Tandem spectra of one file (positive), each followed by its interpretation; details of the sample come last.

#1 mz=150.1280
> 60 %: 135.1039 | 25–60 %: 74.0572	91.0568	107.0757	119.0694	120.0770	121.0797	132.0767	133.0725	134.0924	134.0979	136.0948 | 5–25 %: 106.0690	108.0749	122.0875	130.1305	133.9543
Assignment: Ion formula C10H16N+; adduct and structure open. Much of the strong signal is not assigned to this ion. Retention time: 678 s.

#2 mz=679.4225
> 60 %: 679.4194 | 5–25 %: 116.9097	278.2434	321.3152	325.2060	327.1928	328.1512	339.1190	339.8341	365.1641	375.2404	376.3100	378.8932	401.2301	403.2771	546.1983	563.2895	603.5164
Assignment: Tentative composition C39H60NaO8+. Class: Benzene and substituted derivatives. Another ion of the same compound would help confirm this. (p = 0.89). Retention time: 489 s.
Assigned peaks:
- 679.4194: precursor
- 403.2771: C23H40NaO4+
- 375.2404: C19H35O7+

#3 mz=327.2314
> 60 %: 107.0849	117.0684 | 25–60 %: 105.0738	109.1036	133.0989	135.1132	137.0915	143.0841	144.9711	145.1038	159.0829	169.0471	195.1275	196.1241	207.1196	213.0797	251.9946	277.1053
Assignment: Tentative composition C22H31O2+. Much of the strong signal is not assigned to this ion. Retention time: 475 s.

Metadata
Organisms in the study include: Acropora, Porites
Instrument: maXis
Transect sample: B
Material: coral or algae tissue disc
Setting: Malden island
Extract: 70% methanol
Method: maXis qTOF positive mode
Data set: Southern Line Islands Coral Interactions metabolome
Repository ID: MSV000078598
